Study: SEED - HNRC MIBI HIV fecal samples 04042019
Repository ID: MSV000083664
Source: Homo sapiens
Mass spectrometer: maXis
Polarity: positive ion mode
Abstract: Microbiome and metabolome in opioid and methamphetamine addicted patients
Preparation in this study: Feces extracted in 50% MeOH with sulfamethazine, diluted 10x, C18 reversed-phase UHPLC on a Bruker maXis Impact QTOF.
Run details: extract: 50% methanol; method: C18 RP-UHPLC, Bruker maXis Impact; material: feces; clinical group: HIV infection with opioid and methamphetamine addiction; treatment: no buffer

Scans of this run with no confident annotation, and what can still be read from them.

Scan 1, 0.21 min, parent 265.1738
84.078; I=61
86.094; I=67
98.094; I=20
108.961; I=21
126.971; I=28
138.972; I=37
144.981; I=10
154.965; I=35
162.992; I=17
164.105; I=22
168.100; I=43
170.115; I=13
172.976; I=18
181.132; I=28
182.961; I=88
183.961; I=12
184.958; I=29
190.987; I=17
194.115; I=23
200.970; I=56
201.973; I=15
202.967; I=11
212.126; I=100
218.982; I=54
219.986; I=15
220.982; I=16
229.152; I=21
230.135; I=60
Tentative composition C11H25N2O5+. This scan alone may not settle the call. Some main peaks are unassigned, so the spectrum may be mixed.

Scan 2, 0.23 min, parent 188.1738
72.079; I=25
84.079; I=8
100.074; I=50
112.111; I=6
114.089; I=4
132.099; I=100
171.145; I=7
The ion is C9H22N3O+. Some main peaks are unassigned, so the spectrum may be mixed.

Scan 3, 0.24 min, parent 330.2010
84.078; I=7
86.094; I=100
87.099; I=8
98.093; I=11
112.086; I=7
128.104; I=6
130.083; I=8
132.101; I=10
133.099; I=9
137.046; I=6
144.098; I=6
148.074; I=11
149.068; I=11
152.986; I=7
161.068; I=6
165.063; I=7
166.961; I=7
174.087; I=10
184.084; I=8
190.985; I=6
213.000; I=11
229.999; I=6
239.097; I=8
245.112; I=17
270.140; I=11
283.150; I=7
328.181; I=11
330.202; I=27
Fragments with one fitting formula: 132.101 C6H14NO2+, 86.094 C5H12N+. Possible markers: 86.094 (leucine or isoleucine immonium). Formula candidates: C15H28N3O5+ 0.17.

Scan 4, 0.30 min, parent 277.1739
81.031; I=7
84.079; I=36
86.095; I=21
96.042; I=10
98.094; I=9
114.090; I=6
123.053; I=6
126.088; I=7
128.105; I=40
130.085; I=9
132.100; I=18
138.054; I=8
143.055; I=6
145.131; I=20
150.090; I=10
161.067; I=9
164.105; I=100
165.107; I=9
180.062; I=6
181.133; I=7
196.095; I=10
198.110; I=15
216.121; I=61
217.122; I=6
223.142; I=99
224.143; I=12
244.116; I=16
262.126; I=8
Ion C12H25N2O5+, likely [M+H]+ of C12H24N2O5; structure open. Confidence 0.89.
Candidates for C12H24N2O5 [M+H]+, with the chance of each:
- CC(=O)NCCCCCNCC(=O)C(O)C(O)CO (in silico): 0.14
- CC(=O)NCCCCCNCC1(O)OCC(O)C1O (in silico): 0.04
- CC(=O)NCCCCCNCC1OC(O)C(O)C1O (in silico): 0.03
- other: 0.79
Peak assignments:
- 223.142: C12H19N2O2+ (loss of 3 H2O)
- 216.121: C10H18NO4+ (loss of C2H7NO)
- 198.110: C10H16NO3+ (loss of C2H9NO2)
- 196.095: C10H14NO3+ (loss of C2H11NO2)
- 181.133: C10H17N2O+ (loss of C2H8O4)
- 164.105: C10H14NO+
- 150.090: C9H12NO+
- 145.131: C7H17N2O+
- 138.054: C7H8NO2+
- 132.100: C6H14NO2+
- 130.085: C6H12NO2+
- 128.105: C7H14NO+
- 123.053: C6H7N2O+
- 114.090: C6H12NO+
- 98.094: C6H12N+
- 86.095: C5H12N+
- 84.079: C5H10N+

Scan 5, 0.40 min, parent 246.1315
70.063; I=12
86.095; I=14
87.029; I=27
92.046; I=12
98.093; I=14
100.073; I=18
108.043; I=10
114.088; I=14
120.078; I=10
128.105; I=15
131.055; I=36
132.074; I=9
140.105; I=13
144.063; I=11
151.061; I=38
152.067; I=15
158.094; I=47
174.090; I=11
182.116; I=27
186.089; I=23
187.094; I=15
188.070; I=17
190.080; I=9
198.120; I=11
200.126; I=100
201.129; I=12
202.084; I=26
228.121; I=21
Tentative composition C11H20NO5+. This scan alone may not settle the call. Confidence 0.75.
Peak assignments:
- 228.121: C11H18NO4+ (loss of H2O)
- 200.126: C10H18NO3+ (loss of CH2O2)
- 187.094: C9H15O4+ (loss of C2H5NO)
- 182.116: C10H16NO2+ (loss of CH2O2 + H2O)
- 174.090: C11H12NO+ (loss of H8O4)
- 144.063: C6H10NO3+
- 140.105: C8H14NO+
- 128.105: C7H14NO+
- 120.078: C8H10N+
- 108.043: C6H6NO+
- 86.095: C5H12N+

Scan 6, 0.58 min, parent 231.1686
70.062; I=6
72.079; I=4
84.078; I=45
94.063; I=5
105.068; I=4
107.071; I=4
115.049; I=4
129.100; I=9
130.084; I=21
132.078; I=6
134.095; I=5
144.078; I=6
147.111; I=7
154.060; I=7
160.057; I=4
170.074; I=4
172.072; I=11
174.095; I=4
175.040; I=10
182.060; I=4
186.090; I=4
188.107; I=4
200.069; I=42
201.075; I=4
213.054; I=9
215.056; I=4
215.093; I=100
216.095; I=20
The ion is C11H23N2O3+. This scan alone may not settle the call. Some main peaks are unassigned, so the spectrum may be mixed.

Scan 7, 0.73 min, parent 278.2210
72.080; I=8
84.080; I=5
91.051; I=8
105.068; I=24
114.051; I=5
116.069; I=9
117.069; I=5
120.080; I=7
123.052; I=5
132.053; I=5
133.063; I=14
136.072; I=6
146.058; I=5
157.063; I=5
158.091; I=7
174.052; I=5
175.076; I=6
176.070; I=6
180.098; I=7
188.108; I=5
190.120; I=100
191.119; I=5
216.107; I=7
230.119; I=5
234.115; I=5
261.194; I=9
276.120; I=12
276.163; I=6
Ion C16H28N3O+, likely [M+H]+ of C16H27N3O; structure open. Confidence 0.80.
Candidates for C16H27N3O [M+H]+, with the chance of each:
- NCCCCNCCCNC(=O)CCc1ccccc1 (in silico): 0.09
- CCc1ccc(C(=O)NCCCNCCCCN)cc1 (in silico): 0.08
- Cc1ccc(C)c(C(=O)NCCCNCCCCN)c1 (in silico): 0.03
- other: 0.80
Peak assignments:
- 261.194: C16H25N2O+ (loss of NH3)
- 190.120: C12H16NO+ (loss of C4H12N2)
- 146.058: C9H8NO+
- 133.063: C9H9O+
- 132.053: C7H6N3+
- 120.080: C8H10N+
- 117.069: C9H9+
- 105.068: C8H9+
- 84.080: C5H10N+
- 72.080: C4H10N+

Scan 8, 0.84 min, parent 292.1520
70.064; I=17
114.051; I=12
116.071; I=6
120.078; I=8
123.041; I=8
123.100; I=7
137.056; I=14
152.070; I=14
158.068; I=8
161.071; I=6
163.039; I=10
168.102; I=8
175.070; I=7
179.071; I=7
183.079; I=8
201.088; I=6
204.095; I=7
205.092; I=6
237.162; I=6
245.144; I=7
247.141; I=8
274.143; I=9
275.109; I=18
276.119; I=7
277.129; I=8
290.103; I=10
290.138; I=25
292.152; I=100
Precursor loses C3H9NO2 to 201.088. Fragments with one fitting formula: 116.071 C5H10NO2+, 70.064 C4H8N+. Possible markers: 70.064 (proline immonium).

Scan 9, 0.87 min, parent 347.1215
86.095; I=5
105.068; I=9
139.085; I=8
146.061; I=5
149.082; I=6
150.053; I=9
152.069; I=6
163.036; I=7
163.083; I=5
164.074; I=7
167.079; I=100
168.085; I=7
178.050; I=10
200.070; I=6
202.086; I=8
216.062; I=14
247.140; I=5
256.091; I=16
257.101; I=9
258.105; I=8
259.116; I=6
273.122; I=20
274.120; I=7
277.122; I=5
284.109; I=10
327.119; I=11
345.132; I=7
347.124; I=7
Ion C17H19N2O6+, likely [M+H]+ of C17H18N2O6; structure open. This scan alone may not settle the call. Confidence 0.84.
Peak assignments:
- 347.124: C17H19N2O6+ precursor
- 273.122: C15H17N2O3+ (loss of C2H2O3)
- 247.140: C14H19N2O2+ (loss of C3O4)
- 216.062: C12H10NO3+
- 200.070: C12H10NO2+
- 167.079: C8H11N2O2+
- 163.036: C9H7O3+
- 152.069: C8H10NO2+
- 150.053: C8H8NO2+
- 139.085: C7H11N2O+
- 105.068: C8H9+
- 86.095: C5H12N+

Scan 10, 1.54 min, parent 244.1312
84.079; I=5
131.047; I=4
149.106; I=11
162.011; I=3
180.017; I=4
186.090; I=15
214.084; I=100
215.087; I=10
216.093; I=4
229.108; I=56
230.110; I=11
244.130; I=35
Ion C15H18NO2+, likely [M+H]+ of C15H17NO2; structure open. Confidence 0.89.
Candidates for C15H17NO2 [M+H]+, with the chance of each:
- 5,8-dimethoxy-1,2,3,4-tetrahydroacridine, COc1ccc(OC)c2nc3c(cc12)CCCC3: 0.13
- other: 0.87
Peak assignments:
- 244.130: C15H18NO2+ precursor
- 214.084: C13H12NO2+ (loss of C2H6)
- 186.090: C12H12NO+ (loss of C3H6O)
- 131.047: C9H7O+
- 84.079: C5H10N+

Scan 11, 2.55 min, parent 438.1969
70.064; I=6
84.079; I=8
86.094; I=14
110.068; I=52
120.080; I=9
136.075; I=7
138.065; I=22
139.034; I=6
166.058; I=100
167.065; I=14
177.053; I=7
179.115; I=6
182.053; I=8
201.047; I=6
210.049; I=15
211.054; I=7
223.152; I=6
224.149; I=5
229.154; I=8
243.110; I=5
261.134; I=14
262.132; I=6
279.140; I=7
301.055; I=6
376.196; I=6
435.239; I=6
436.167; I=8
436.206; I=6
Ion C19H28N5O7+, likely [M+H]+ of C19H27N5O7; structure open. Confidence 0.80.
Peak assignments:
- 376.196: C18H26N5O4+ (loss of CH2O3)
- 262.132: C17H16N3+
- 243.110: C14H15N2O2+
- 210.049: C8H8N3O4+
- 179.115: C10H15N2O+
- 177.053: C10H9O3+
- 167.065: C4H11N2O5+
- 166.058: C7H8N3O2+
- 139.034: C2H7N2O5+
- 138.065: C6H8N3O+
- 136.075: C8H10NO+
- 120.080: C8H10N+
- 86.094: C5H12N+
- 84.079: C5H10N+
- 70.064: C4H8N+

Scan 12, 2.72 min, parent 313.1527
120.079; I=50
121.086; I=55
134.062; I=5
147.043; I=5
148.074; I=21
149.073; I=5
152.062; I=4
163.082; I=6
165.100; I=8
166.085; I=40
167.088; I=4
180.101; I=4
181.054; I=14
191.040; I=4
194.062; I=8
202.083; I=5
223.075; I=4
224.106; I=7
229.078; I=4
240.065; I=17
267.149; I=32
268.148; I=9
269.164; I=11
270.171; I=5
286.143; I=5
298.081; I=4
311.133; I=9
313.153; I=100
Ion C18H21N2O3+, likely [M+H]+ of C18H20N2O3; structure open. Confidence 0.86.
Candidates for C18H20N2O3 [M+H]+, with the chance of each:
- Phe-Phe, NC(Cc1ccccc1)C(=O)NC(Cc1ccccc1)C(=O)O: 0.20
- other: 0.80
Peak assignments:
- 313.153: C18H21N2O3+ precursor
- 286.143: C17H20NO3+ (loss of HCN)
- 269.164: C17H21N2O+ (loss of CO2)
- 224.106: C15H14NO+ (loss of C3H7NO2)
- 202.083: C12H12NO2+
- 180.101: C10H14NO2+
- 166.085: C9H12NO2+
- 165.100: C9H13N2O+
- 148.074: C9H10NO+
- 147.043: C9H7O2+
- 121.086: C5H13O3+
- 120.079: C8H10N+

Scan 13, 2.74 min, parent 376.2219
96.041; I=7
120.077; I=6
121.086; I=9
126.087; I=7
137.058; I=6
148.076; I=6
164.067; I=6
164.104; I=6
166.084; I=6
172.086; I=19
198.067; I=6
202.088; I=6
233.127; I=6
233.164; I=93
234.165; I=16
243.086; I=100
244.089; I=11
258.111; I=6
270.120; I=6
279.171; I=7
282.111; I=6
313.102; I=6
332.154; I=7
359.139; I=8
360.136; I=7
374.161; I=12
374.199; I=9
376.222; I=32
Tentative composition C20H30N3O4+. This ion alone may not settle the call. Confidence 0.69.
Peak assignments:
- 376.222: C20H30N3O4+ precursor
- 332.154: C17H22N3O4+ (loss of C3H8)
- 258.111: C15H16NO3+
- 233.164: C14H21N2O+
- 233.127: C13H17N2O2+
- 172.086: C10H10N3+
- 166.084: C9H12NO2+
- 137.058: C8H9O2+

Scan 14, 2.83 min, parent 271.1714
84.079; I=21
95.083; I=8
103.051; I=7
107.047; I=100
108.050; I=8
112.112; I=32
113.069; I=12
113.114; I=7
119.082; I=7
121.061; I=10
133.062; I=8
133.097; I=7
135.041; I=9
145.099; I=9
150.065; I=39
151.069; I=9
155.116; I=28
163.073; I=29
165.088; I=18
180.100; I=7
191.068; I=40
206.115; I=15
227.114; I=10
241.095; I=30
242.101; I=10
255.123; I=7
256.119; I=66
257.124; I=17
Fragments with one fitting formula: 112.112 C7H14N+, 84.079 C5H10N+. Possible markers: 84.079 (lysine or pipecolate immonium).

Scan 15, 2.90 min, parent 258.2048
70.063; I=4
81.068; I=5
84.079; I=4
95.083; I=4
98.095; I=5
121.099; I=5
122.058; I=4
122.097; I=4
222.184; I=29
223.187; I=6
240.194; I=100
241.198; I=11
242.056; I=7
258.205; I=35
Ion C14H28NO3+, likely [M+H]+ of C14H27NO3; structure open. This scan alone may not settle the call. Confidence 0.79.
Candidates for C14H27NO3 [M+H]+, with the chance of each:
- CC1NC(CCCCCCCC(=O)O)CCC1O: 0.20
- other: 0.80
Peak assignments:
- 258.205: C14H28NO3+ precursor
- 240.194: C14H26NO2+ (loss of H2O)
- 222.184: C14H24NO+ (loss of 2 H2O)
- 98.095: C6H12N+
- 84.079: C5H10N+

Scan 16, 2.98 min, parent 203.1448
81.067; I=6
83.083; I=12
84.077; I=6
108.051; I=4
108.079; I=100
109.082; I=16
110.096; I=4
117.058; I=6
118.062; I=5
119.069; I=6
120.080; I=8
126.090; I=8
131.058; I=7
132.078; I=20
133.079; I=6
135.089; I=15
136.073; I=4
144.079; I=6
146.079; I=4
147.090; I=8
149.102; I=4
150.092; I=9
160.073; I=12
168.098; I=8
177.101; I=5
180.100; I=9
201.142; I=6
Not annotated.

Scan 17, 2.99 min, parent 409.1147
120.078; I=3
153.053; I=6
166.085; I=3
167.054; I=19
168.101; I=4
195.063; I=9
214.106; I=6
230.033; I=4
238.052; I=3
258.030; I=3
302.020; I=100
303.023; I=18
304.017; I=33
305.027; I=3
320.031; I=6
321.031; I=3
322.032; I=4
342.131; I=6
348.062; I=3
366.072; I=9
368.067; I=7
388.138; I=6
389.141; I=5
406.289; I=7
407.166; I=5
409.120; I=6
Tentative composition C19H22ClN2O6+. Some main peaks are unassigned, so the spectrum may be mixed.

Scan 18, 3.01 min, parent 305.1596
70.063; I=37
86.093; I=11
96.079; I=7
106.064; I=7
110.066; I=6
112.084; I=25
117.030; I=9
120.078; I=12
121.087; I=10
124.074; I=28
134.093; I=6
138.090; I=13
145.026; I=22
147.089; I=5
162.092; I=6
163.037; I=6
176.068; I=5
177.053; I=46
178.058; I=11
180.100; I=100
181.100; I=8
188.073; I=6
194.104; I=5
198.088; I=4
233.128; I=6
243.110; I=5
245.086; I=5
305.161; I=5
Fragments with one fitting formula: 106.064 C7H8N+, 70.063 C4H8N+. Possible markers: 70.063 (proline immonium). Formula candidates: C15H21N4O3+ 0.34.

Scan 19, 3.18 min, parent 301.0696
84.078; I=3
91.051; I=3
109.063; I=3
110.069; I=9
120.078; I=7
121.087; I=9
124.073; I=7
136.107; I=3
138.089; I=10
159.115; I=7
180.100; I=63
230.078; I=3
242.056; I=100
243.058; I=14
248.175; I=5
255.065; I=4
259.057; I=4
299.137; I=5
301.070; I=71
The ion is C16H13O6+. This scan alone may not settle the call. Confidence 0.93.
Peak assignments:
- 301.070: C16H13O6+ precursor
- 259.057: C14H11O5+ (loss of C2H2O)
